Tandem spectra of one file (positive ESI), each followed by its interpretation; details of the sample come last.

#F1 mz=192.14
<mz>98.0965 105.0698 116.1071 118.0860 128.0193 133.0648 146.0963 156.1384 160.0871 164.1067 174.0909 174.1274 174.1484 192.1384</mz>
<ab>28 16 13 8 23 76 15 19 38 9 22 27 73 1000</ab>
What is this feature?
By mass alone: 146.0963 C10H12N+, 105.0698 C8H9+, 98.0965 C6H12N+. Elutes at 0.7 min.

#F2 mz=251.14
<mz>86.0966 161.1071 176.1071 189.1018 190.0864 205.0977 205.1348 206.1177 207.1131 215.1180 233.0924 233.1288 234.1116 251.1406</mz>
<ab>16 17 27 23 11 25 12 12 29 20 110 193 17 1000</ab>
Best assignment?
By mass alone: 161.1071 C10H13N2+, 86.0966 C5H12N+. Elutes at 0.7 min.

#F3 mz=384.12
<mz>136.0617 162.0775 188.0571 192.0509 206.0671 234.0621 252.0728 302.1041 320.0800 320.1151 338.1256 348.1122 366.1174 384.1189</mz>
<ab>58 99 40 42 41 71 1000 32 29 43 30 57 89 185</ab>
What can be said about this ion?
By mass alone: 162.0775 C7H8N5+, 136.0617 C5H6N5+. Elutes at 2.1 min.

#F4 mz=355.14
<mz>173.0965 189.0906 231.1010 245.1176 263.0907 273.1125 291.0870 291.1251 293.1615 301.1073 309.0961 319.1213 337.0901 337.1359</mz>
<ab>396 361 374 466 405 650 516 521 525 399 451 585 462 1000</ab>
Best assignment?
No confident match or formula. Elutes at 3.0 min.

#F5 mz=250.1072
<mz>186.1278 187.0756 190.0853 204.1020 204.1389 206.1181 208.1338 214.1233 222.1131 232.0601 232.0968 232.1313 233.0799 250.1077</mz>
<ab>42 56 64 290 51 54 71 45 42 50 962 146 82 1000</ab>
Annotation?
No annotation. Elutes at 3.1 min.

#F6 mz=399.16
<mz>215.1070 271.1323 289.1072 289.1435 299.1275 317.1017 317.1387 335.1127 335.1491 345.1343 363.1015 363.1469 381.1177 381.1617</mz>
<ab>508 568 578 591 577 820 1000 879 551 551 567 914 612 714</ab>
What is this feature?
Reads as calcium adduct ion (CaC14H33NO7S+). (p = 0.52). Elutes at 4.3 min.

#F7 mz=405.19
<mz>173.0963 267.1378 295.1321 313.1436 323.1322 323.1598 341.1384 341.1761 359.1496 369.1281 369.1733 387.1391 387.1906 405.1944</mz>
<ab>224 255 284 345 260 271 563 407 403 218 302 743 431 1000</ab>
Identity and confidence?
Reads as calcium adduct ion (CaC16H33N2O7+). (p = 0.57). Elutes at 5.2 min.

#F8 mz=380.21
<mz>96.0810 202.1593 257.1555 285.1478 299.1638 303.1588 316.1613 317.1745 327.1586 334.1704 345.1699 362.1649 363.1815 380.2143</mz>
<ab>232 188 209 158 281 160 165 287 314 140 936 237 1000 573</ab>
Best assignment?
By mass alone: 96.0810 C6H10N+. Elutes at 6.8 min.

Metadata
Source given for the study: environmental samples
Instrument: Q Exactive
Preparation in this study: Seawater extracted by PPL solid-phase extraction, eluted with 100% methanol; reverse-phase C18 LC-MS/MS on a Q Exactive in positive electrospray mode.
Latitude and longitude as deposited: 34.85 N, 121.44 W
Material: seawater dissolved organic matter
Extract: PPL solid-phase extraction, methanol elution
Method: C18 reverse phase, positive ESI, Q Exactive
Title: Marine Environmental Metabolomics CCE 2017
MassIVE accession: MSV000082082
